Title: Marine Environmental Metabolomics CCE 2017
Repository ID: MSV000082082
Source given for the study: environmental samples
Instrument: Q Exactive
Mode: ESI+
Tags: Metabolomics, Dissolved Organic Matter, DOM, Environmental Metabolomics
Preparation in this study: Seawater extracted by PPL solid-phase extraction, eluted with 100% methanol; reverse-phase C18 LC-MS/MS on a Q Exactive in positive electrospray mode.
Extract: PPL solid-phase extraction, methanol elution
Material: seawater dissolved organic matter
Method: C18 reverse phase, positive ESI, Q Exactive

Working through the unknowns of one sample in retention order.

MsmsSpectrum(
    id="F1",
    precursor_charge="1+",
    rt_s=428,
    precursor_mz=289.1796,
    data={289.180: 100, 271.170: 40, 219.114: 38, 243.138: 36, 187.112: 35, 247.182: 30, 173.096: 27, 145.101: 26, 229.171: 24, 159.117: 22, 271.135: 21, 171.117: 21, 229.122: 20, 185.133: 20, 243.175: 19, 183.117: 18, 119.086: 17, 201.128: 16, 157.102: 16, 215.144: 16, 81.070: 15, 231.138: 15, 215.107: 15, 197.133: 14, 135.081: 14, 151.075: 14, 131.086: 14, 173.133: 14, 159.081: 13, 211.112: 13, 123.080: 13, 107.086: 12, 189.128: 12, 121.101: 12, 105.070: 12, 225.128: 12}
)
Low-mass fragments fit 173.133 C13H17+, 171.117 C13H15+, 159.117 C12H15+, 135.081 C9H11O+, 131.086 C10H11+, 123.080 C8H11O+, 121.101 C9H13+, 119.086 C9H11+, 107.086 C8H11+, 105.070 C8H9+, 81.070 C6H9+.

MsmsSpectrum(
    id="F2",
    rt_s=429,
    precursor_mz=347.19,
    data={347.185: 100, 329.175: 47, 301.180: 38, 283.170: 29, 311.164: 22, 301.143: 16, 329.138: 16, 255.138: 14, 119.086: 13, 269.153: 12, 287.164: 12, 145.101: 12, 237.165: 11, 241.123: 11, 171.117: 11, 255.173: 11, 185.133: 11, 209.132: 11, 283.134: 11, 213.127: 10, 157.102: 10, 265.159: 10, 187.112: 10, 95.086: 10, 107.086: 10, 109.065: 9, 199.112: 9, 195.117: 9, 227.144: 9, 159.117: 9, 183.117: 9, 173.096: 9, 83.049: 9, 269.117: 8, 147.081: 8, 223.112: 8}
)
Low-mass fragments fit 171.117 C13H15+, 159.117 C12H15+, 119.086 C9H11+, 109.065 C7H9O+, 107.086 C8H11+, 95.086 C7H11+, 83.049 C5H7O+.

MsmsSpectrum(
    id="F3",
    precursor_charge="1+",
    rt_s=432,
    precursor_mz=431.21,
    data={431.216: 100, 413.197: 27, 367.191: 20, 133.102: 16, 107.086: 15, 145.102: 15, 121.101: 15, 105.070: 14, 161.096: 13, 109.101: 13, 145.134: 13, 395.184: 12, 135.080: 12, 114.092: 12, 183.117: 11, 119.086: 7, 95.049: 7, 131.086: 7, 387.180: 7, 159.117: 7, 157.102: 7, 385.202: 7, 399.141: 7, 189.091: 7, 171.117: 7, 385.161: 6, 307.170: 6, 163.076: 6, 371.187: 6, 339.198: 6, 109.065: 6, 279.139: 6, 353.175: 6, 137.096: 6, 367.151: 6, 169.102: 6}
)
Low-mass fragments fit 171.117 C13H15+, 169.102 C13H13+, 159.117 C12H15+, 145.134 C7H17N2O+, 137.096 C9H13O+, 135.080 C9H11O+, 133.102 C10H13+, 131.086 C10H11+, 121.101 C9H13+, 119.086 C9H11+, 114.092 C6H12NO+, 109.101 C8H13+, 109.065 C7H9O+, 107.086 C8H11+, 105.070 C8H9+, 95.049 C6H7O+.

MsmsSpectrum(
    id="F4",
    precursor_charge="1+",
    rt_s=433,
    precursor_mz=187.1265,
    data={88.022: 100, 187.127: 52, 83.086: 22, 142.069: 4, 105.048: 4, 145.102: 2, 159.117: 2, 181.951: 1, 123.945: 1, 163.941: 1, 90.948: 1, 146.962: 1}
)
Low-mass fragments fit 83.086 C6H11+.

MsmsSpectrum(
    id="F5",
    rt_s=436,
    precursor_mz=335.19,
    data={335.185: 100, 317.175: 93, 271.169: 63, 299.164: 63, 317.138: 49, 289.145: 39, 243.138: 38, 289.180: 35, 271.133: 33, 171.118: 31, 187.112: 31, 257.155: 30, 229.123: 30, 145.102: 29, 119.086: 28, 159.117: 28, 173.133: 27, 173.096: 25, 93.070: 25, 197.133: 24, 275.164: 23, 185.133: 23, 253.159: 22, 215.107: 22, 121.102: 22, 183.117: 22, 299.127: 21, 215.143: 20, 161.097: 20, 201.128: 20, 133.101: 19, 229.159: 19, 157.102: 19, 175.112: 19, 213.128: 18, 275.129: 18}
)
Probably not a sample metabolite as such: calcium adduct ion, CaC18H31O3+.

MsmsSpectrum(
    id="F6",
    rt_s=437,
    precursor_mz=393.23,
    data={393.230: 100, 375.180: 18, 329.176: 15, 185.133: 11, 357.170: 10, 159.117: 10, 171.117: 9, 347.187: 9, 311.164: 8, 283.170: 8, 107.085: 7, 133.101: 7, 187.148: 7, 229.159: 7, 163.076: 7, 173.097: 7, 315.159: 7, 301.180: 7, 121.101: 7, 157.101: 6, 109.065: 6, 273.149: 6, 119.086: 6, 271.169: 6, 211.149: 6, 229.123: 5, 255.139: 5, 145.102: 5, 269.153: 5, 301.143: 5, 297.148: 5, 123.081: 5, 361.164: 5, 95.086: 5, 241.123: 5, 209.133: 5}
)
Low-mass fragments fit 171.117 C13H15+, 159.117 C12H15+, 133.101 C10H13+, 123.081 C8H11O+, 121.101 C9H13+, 119.086 C9H11+, 109.065 C7H9O+, 107.085 C8H11+, 95.086 C7H11+.

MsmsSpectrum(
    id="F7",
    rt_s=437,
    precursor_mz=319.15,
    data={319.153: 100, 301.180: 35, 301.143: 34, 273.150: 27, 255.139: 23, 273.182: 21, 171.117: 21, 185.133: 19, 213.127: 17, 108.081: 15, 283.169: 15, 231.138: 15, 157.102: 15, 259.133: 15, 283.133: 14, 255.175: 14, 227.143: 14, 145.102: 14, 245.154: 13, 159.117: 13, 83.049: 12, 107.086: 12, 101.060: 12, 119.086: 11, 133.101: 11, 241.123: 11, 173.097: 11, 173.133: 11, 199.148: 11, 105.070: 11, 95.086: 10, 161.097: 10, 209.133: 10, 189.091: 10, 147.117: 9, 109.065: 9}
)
Low-mass fragments fit 173.133 C13H17+, 159.117 C12H15+, 147.117 C11H15+, 133.101 C10H13+, 119.086 C9H11+, 109.065 C7H9O+, 108.081 C7H10N+, 107.086 C8H11+, 105.070 C8H9+, 101.060 C5H9O2+, 95.086 C7H11+, 83.049 C5H7O+.

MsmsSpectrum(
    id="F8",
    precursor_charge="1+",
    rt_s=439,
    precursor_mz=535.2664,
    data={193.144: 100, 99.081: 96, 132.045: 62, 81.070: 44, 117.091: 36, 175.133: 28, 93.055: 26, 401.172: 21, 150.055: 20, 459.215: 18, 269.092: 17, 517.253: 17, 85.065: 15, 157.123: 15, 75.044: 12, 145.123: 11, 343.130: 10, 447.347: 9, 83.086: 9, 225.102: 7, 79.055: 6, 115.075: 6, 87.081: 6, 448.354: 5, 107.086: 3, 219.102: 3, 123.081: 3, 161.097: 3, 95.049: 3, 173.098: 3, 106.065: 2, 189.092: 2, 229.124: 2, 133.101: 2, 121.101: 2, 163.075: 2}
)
Low-mass fragments fit 145.123 C8H17O2+, 117.091 C6H13O2+, 115.075 C6H11O2+, 99.081 C6H11O+, 93.055 C3H9O3+, 87.081 C5H11O+, 85.065 C5H9O+, 83.086 C6H11+, 81.070 C6H9+, 79.055 C6H7+, 75.044 C3H7O2+.

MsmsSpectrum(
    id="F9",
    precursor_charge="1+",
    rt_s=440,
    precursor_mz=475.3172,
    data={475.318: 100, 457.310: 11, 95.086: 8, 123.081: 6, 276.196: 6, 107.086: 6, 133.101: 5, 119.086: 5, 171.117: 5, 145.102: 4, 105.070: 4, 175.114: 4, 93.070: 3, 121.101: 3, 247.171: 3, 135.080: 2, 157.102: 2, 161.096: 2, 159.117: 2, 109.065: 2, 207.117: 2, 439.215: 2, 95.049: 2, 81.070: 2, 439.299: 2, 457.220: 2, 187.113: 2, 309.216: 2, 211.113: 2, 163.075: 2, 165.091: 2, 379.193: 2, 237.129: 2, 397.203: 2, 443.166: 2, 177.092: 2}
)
Low-mass fragments fit 171.117 C13H15+, 159.117 C12H15+, 133.101 C10H13+, 123.081 C8H11O+, 121.101 C9H13+, 119.086 C9H11+, 109.065 C7H9O+, 107.086 C8H11+, 105.070 C8H9+, 95.086 C7H11+, 95.049 C6H7O+, 93.070 C7H9+, 81.070 C6H9+.

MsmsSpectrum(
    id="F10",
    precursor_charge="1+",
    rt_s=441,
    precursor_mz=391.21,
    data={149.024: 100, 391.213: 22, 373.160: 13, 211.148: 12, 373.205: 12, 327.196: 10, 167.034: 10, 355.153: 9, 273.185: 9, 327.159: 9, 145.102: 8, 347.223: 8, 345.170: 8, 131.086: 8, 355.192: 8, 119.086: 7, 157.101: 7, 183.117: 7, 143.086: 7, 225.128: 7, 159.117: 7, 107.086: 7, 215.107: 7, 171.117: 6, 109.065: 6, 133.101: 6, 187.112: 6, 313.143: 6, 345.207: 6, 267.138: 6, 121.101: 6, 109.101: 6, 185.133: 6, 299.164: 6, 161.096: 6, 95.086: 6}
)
Low-mass fragments fit 171.117 C13H15+, 159.117 C12H15+, 143.086 C11H11+, 133.101 C10H13+, 131.086 C10H11+, 121.101 C9H13+, 119.086 C9H11+, 109.101 C8H13+, 109.065 C7H9O+, 107.086 C8H11+, 95.086 C7H11+.

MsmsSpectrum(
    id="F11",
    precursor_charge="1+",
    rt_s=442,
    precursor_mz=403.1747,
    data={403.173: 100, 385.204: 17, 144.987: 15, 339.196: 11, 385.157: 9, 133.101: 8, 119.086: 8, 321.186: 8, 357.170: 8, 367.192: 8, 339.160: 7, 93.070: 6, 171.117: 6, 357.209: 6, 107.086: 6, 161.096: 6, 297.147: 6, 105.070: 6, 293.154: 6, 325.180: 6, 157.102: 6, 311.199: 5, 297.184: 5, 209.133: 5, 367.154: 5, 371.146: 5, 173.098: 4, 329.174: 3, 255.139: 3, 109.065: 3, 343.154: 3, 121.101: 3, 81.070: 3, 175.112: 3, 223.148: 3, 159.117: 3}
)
Low-mass fragments fit 171.117 C13H15+, 159.117 C12H15+, 133.101 C10H13+, 121.101 C9H13+, 119.086 C9H11+, 109.065 C7H9O+, 107.086 C8H11+, 105.070 C8H9+, 93.070 C7H9+, 81.070 C6H9+.

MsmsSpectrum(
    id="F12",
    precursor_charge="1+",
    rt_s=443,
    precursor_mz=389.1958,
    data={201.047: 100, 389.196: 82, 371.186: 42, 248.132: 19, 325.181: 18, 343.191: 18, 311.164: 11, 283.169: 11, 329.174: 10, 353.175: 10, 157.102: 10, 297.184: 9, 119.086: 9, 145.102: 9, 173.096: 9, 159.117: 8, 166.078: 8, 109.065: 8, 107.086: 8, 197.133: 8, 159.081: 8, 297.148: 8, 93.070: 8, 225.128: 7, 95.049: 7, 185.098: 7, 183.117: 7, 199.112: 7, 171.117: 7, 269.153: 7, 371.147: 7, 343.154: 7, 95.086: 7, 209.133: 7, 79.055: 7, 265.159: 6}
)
Low-mass fragments fit 171.117 C13H15+, 159.117 C12H15+, 119.086 C9H11+, 109.065 C7H9O+, 107.086 C8H11+, 95.086 C7H11+, 95.049 C6H7O+, 93.070 C7H9+, 79.055 C6H7+.

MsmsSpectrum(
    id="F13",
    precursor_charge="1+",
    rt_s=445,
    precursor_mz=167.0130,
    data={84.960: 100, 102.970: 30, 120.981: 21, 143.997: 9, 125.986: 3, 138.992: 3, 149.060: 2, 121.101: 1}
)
Reads as inorganic or metal-containing ion.

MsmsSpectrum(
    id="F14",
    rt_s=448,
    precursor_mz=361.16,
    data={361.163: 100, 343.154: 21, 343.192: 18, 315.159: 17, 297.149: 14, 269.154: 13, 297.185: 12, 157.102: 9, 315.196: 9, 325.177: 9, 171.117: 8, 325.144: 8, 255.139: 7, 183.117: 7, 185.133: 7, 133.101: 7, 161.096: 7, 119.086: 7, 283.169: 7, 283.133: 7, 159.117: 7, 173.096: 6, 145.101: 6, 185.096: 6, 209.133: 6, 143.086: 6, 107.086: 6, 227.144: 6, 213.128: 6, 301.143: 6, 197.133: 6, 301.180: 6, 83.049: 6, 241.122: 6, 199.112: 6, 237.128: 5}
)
Low-mass fragments fit 171.117 C13H15+, 159.117 C12H15+, 143.086 C11H11+, 133.101 C10H13+, 119.086 C9H11+, 107.086 C8H11+, 83.049 C5H7O+.

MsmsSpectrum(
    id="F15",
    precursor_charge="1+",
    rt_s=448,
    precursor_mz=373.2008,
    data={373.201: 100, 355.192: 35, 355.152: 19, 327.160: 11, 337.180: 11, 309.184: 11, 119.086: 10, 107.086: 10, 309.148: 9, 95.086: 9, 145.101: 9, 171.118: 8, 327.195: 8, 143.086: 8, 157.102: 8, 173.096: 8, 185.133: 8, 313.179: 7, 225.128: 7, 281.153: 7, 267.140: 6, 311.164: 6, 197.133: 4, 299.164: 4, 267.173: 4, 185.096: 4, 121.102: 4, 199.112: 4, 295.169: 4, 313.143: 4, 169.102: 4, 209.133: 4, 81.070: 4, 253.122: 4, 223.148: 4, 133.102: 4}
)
Low-mass fragments fit 171.118 C13H15+, 169.102 C13H13+, 143.086 C11H11+, 133.102 C10H13+, 121.102 C9H13+, 119.086 C9H11+, 107.086 C8H11+, 95.086 C7H11+, 81.070 C6H9+.
